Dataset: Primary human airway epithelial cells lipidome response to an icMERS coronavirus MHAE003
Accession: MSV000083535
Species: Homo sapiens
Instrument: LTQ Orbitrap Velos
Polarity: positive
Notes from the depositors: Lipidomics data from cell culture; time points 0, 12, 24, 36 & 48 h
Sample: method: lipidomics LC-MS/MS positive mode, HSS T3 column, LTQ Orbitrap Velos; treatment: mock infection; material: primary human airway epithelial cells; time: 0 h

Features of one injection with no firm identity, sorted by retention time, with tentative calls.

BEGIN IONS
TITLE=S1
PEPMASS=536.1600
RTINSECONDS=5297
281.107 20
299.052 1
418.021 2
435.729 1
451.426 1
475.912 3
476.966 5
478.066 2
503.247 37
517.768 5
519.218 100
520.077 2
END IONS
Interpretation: Likely siloxane background ion. A better scan would help confirm this.

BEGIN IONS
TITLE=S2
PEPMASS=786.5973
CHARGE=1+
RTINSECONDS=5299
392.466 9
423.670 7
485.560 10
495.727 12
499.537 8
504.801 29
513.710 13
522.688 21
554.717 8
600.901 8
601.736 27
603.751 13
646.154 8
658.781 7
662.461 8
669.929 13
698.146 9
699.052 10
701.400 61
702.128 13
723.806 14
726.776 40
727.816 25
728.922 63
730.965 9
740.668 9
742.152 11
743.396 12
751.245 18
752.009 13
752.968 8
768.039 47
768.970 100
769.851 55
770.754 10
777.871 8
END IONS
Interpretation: Tentative composition C44H85NO8P+. A better scan would help confirm this.

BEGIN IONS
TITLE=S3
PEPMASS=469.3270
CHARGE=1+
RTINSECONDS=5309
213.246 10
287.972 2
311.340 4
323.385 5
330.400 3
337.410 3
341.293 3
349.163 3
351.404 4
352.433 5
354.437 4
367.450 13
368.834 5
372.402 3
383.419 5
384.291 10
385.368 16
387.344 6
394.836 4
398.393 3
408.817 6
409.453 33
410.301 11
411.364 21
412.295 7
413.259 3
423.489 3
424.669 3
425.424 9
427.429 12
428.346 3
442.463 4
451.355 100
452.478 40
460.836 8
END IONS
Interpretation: Tentative composition C28H46NaO4+. A better scan would help confirm this.

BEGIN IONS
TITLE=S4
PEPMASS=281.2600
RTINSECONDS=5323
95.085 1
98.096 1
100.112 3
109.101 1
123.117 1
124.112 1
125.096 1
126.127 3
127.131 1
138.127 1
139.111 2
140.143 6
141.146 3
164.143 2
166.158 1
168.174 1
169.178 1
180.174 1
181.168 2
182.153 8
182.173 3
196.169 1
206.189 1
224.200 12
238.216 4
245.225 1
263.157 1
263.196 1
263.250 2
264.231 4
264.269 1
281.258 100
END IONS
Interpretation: Likely formula C17H32N2O ([M+H]+, ion C17H33N2O+).
Assigned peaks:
- 95.085 C7H11+
- 98.096 C6H12N+
- 100.112 C6H14N+
- 109.101 C8H13+
- 123.117 C9H15+
- 124.112 C8H14N+
- 125.096 C8H13O+
- 126.127 C8H16N+
- 138.127 C9H16N+
- 139.111 C9H15O+
- 140.143 C9H18N+
- 164.143 C11H18N+
- 166.158 C11H20N+
- 168.174 C11H22N+
- 180.174 C12H22N+
- 181.168 C11H21N2+
- 182.153 C11H20NO+ (C6H13N lost)
- 196.169 C12H22NO+ (C5H11N lost)
- 206.189 C14H24N+ (C3H9NO lost)
- 224.200 C14H26NO+ (C3H7N lost)
- 238.216 C15H28NO+ (C2H5N lost)
- 264.231 C17H30NO+ (NH3 lost)
- 281.258 precursor

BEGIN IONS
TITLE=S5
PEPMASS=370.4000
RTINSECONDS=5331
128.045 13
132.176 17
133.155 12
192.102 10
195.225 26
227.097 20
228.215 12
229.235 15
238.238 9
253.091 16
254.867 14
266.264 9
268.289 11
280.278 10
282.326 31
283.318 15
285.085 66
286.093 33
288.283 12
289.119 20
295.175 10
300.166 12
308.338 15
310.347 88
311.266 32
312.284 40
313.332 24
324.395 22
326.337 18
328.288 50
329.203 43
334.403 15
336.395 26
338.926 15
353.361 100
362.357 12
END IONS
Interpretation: Tentative composition C24H52NO+. A better scan would help confirm this. Some main peaks are unassigned, so the spectrum may be mixed.

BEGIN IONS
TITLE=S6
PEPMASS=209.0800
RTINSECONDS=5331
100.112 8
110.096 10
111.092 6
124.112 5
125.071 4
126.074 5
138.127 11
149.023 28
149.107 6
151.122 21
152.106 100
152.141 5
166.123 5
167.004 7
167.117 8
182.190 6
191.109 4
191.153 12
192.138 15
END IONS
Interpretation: Not annotated.

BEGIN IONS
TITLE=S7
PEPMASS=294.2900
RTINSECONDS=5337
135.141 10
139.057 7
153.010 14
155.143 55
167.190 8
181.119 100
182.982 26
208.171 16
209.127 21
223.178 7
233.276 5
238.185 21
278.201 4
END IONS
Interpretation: Ion formula C18H36N3+; adduct and structure open. A better scan would help confirm this. Some main peaks are unassigned, so the spectrum may be mixed.

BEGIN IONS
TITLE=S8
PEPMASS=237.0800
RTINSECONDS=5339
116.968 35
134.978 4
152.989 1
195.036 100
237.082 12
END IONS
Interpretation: Likely calcium adduct ion: CaC8H21O3S+.

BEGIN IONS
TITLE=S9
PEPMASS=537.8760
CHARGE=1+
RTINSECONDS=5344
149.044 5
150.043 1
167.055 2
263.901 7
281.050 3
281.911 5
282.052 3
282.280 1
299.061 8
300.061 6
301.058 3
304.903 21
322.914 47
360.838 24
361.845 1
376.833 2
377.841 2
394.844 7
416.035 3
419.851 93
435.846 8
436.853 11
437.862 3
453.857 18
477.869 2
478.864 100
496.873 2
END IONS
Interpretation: Likely inorganic or metal-containing ion.

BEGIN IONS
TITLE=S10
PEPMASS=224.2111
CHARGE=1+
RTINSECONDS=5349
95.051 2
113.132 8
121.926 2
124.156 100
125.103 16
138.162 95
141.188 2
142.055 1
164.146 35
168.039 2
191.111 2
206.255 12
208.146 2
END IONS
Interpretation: Ion formula C13H26N3+; adduct and structure open. A better scan would help confirm this. Some main peaks are unassigned, so the spectrum may be mixed.

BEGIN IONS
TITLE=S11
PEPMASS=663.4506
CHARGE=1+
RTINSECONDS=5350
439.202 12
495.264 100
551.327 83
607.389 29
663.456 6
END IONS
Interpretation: Likely Tris(2,4-di-tert-butylphenyl)phosphate, CC(C)(C)c1ccc(OP(=O)(Oc2ccc(C(C)(C)C)cc2C(C)(C)C)Oc2ccc(C(C)(C)C)cc2C(C)(C)C)c(C(C)(C)C)c1 (C42H63O4P, [M+H]+). Class: Organic phosphoric acids and derivatives.
Assigned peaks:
- 439.202 C26H32O4P+
- 495.264 C30H40O4P+
- 551.327 C34H48O4P+
- 607.389 C38H56O4P+ (C4H8 lost)
- 663.456 precursor
Ranked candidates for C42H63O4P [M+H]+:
- 80% Tris(2,4-di-tert-butylphenyl)phosphate, CC(C)(C)c1ccc(OP(=O)(Oc2ccc(C(C)(C)C)cc2C(C)(C)C)Oc2ccc(C(C)(C)C)cc2C(C)(C)C)c(C(C)(C)C)c1
- 4% tris(3,5-ditert-butylphenyl) phosphate, CC(C)(C)c1cc(OP(=O)(Oc2cc(C(C)(C)C)cc(C(C)(C)C)c2)Oc2cc(C(C)(C)C)cc(C(C)(C)C)c2)cc(C(C)(C)C)c1
- 16% other

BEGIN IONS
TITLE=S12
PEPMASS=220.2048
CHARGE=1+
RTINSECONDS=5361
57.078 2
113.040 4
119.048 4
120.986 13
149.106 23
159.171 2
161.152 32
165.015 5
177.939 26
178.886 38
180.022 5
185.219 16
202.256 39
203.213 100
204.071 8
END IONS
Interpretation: Unassigned.

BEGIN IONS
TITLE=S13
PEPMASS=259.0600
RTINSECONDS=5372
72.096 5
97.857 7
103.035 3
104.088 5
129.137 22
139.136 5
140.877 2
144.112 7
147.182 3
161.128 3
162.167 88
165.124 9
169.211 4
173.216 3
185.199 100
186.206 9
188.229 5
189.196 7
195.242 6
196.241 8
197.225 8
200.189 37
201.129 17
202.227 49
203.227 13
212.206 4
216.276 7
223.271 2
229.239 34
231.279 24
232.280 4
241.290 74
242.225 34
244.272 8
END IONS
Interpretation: No confident match or formula.

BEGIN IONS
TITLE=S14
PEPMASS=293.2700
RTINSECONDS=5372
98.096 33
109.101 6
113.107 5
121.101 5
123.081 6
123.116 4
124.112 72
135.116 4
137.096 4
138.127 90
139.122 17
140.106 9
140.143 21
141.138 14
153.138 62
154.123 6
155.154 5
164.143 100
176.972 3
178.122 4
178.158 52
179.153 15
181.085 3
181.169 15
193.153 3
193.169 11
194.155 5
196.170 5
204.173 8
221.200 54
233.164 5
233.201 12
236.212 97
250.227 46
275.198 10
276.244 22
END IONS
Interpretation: Neutral losses: NH3 to 276.244. Ranked ion formulas (unconfirmed): C17H33N4+ 0.80. If right, neutral C17H32N4, [M+H]+. Assuming C17H33N4+: assigned ions: 276.244 C17H30N3+, 250.227 C15H28N3+, 236.212 C14H26N3+, 233.201 C15H25N2+, 221.200 C14H25N2+, 204.173 C14H22N+, 193.169 C12H21N2+, 181.169 C11H21N2+, 179.153 C11H19N2+, 178.158 C12H20N+, 164.143 C11H18N+, 155.154 C9H19N2+, 153.138 C9H17N2+, 141.138 C8H17N2+, 140.143 C9H18N+, 139.122 C8H15N2+, 138.127 C9H16N+, 135.116 C10H15+, 124.112 C8H14N+, 121.101 C9H13+, 113.107 C6H13N2+, 109.101 C8H13+, 98.096 C6H12N+.

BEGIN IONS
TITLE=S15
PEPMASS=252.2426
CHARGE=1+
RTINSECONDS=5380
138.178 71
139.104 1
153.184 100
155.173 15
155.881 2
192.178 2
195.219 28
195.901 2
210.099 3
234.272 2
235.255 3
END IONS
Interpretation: Ion formula C15H30N3+; adduct and structure open. A better scan would help confirm this. Some main peaks are unassigned, so the spectrum may be mixed.

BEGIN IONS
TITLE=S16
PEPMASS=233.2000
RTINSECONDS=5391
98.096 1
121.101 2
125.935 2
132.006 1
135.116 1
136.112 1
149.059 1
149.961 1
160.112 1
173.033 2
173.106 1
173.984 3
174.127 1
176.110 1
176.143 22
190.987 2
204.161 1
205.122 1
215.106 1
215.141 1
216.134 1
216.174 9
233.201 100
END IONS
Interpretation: Neutral losses: NH3 to 216.174. Ranked ion formulas (unconfirmed): C15H25N2+ 0.92. If right, neutral C15H24N2, [M+H]+. Assuming C15H25N2+: assigned ions: 216.174 C15H22N+, 176.143 C12H18N+, 174.127 C12H16N+, 121.101 C9H13+.

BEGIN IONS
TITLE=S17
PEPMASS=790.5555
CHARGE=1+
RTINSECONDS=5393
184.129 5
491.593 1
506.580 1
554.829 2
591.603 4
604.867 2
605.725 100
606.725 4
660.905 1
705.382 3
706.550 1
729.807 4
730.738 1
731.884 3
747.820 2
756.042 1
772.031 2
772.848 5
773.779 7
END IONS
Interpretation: Ion formula C42H81NO10P+; adduct and structure open. A better scan would help confirm this. Some main peaks are unassigned, so the spectrum may be mixed.

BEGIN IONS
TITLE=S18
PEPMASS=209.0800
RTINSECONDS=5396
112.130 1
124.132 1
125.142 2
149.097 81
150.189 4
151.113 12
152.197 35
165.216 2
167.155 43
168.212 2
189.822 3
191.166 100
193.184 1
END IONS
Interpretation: By mass alone: 149.097 C10H13O+.
